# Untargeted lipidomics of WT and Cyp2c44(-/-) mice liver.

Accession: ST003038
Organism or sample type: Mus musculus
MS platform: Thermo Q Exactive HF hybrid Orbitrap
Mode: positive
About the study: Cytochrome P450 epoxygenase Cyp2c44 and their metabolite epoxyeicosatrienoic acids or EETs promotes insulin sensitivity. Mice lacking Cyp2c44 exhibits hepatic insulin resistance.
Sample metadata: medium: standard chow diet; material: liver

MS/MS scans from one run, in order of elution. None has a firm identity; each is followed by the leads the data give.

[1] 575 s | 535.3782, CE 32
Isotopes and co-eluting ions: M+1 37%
81.0698, 14 [C6H9+]
93.0700, 5 [C7H9+]
95.0853, 15 [C7H11+]
105.0697, 6 [C8H9+]
107.0853, 9 [C8H11+]
109.1009, 12 [C8H13+]
119.0853, 7 [C9H11+]
121.1009, 7
135.1164, 6 [C10H15+]
147.1162, 7 [C11H15+]
149.1323, 6 [C11H17+]
161.1319, 6 [C12H17+]
197.0803, 100 [C10H13O4+]
535.3768, 78 [C35H51O4+ (precursor)]
Call: Best ion formula, uncertain: C35H51O4+. Confidence 0.59.

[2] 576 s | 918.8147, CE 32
67.0542, 90 [C5H7+]
69.0698, 37 [C5H9+]
79.0541, 56 [C6H7+]
81.0698, 100 [C6H9+]
91.0541, 48 [C7H7+]
93.0698, 58 [C7H9+]
95.0854, 81 [C7H11+]
109.1010, 41 [C8H13+]
121.1010, 33
572.4750, 66
573.4792, 64
601.5187, 35 [C39H69O4+]
883.7604, 40
901.7225, 29
Call: C57H108NO7+; most likely C57H104O7 as [M+NH4]+. No structure assigned. Confidence 0.77. The spectrum may be mixed.

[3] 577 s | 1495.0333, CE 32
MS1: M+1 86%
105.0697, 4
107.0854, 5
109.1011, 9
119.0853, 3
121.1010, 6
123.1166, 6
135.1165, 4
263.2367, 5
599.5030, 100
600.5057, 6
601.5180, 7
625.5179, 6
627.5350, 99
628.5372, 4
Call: Best ion formula, uncertain: C83H150NO17P2+. Some main peaks are unassigned, so the spectrum may be mixed.

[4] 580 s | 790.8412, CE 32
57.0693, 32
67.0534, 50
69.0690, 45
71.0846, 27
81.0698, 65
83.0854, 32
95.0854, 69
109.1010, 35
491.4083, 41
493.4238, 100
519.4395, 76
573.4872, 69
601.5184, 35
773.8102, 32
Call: Precursor loses NH3 to 773.8102. Small ions: 109.1010 C8H13+, 95.0854 C7H11+, 83.0854 C6H11+, 81.0698 C6H9+, 71.0846 C5H11+, 69.0690 C5H9+, 67.0534 C5H7+, 57.0693 C4H9+. The spectrum may be mixed.

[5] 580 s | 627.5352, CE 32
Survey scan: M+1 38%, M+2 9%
55.0543, 6 [C4H7+]
67.0542, 28 [C5H7+]
69.0698, 10 [C5H9+]
79.0541, 9 [C6H7+]
81.0698, 29 [C6H9+]
83.0853, 5 [C6H11+]
91.0542, 5 [C7H7+]
93.0698, 9 [C7H9+]
95.0854, 24 [C7H11+]
107.0854, 5 [C8H11+]
109.1010, 9 [C8H13+]
121.1009, 6
123.1163, 5
627.5346, 100 [C41H71O4+ (precursor)]
Call: C41H71O4+; most likely C41H72O5 as [M+H-H2O]+. No structure assigned. Likely class: Glycerolipids. Confidence 0.87.

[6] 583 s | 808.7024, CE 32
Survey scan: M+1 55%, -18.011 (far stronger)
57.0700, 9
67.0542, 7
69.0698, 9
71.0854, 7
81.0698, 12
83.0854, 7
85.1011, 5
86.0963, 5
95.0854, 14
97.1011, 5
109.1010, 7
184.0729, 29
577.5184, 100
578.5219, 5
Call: Small ions: 109.1010 C8H13+, 95.0854 C7H11+, 83.0854 C6H11+, 81.0698 C6H9+, 71.0854 C5H11+, 69.0698 C5H9+, 67.0542 C5H7+, 57.0700 C4H9+.

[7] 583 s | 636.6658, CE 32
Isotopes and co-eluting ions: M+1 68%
55.0544, 9 [C4H7+]
57.0700, 12 [C4H9+]
69.0698, 17 [C5H9+]
71.0854, 10 [C5H11+]
81.0698, 10 [C6H9+]
83.0854, 13 [C6H11+]
264.2682, 12 [C18H34N+]
268.2994, 93 [C18H38N+]
337.2729, 12
339.2883, 19
368.3883, 22 [C24H50NO+]
601.5186, 18
618.6528, 27 [C42H84NO+ (loss of H2O)]
636.6655, 100 [C42H86NO2+ (precursor)]
Call: Best ion formula, uncertain: C42H86NO2+. The call may need more than this one scan. Confidence 0.65.

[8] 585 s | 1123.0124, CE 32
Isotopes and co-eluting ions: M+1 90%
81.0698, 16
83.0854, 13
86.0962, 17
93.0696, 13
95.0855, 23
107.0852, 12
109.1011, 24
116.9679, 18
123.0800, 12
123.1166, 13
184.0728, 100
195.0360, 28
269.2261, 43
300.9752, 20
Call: Small ions: 109.1011 C8H13+, 107.0852 C8H11+, 95.0855 C7H11+, 93.0696 C7H9+, 86.0962 C5H12N+, 83.0854 C6H11+, 81.0698 C6H9+.

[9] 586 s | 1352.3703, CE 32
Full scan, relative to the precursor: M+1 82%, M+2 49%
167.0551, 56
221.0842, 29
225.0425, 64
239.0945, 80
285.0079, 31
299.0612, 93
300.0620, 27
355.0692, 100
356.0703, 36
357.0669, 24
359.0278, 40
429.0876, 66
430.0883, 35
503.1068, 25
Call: No annotation.

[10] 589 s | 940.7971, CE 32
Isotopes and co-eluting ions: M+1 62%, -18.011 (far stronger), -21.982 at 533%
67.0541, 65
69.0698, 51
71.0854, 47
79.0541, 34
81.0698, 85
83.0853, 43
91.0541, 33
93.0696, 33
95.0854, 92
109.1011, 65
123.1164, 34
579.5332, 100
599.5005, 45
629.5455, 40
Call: Small ions: 109.1011 C8H13+, 95.0854 C7H11+, 93.0696 C7H9+, 91.0541 C7H7+, 83.0853 C6H11+, 81.0698 C6H9+, 79.0541 C6H7+, 71.0854 C5H11+, 69.0698 C5H9+, 67.0541 C5H7+. Possible markers: 91.0541 (benzyl or tropylium).

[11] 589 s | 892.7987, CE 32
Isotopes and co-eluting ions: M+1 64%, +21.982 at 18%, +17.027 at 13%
67.0542, 46 [C5H7+]
69.0697, 32 [C5H9+]
71.0854, 28 [C5H11+]
81.0698, 56 [C6H9+]
83.0854, 27 [C6H11+]
95.0854, 61 [C7H11+]
109.1010, 36 [C8H13+]
575.5020, 27 [C37H67O4+]
577.5186, 100 [C37H69O4+]
579.5325, 36 [C37H71O4+]
591.4986, 31 [C37H67O5+]
593.5145, 26 [C37H69O5+]
601.5173, 40
619.5320, 80 [C39H71O5+]
Call: C55H106NO7+; most likely C55H102O7 as [M+NH4]+. No structure assigned. Likely class: Glycerolipids. Confidence 0.93.

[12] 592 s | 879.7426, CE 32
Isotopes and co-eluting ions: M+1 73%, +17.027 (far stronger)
67.0542, 19 [C5H7+]
69.0698, 12 [C5H9+]
79.0541, 9 [C6H7+]
81.0698, 23 [C6H9+]
83.0854, 8 [C6H11+]
93.0698, 11 [C7H9+]
95.0854, 20 [C7H11+]
107.0853, 8 [C8H11+]
109.1010, 10 [C8H13+]
121.1009, 9
135.1164, 6 [C10H15+]
597.4870, 9
599.5026, 9
879.7443, 100 [C55H100NaO6+ (precursor)]
Call: C55H100NaO6+; most likely C55H100O6 as [M+Na]+. No structure assigned. Likely class: Glycerolipids. Confidence 0.89.

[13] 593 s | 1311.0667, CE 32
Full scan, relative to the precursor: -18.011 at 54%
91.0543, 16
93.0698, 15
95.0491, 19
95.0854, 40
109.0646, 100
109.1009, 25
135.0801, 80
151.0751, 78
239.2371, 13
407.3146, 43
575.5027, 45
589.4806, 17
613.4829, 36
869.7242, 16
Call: Small ions: 109.1009 C8H13+, 95.0854 C7H11+, 93.0698 C7H9+, 91.0543 C7H7+. Possible markers: 91.0543 (benzyl or tropylium).

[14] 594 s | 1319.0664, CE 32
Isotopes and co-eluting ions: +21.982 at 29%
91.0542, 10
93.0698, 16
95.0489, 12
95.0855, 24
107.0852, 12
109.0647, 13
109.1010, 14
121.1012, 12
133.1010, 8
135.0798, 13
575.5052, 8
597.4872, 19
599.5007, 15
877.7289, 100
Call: Small ions: 133.1010 C10H13+, 109.1010 C8H13+, 107.0852 C8H11+, 95.0855 C7H11+, 93.0698 C7H9+, 91.0542 C7H7+.

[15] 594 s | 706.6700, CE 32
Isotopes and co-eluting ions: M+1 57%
69.0698, 12 [C5H9+]
79.0542, 6 [C6H7+]
81.0698, 14 [C6H9+]
83.0854, 9 [C6H11+]
93.0698, 29 [C7H9+]
95.0854, 28 [C7H11+]
107.0854, 45 [C8H11+]
109.1011, 12 [C8H13+]
121.1009, 58
135.1165, 36 [C10H15+]
149.1324, 22 [C11H17+]
177.1634, 100 [C13H21+]
184.0728, 7
433.4028, 27 [C29H53O2+]
Call: Best ion formula, uncertain: C45H88NO4+. Another ion of the same compound would help confirm this. Confidence 0.62.
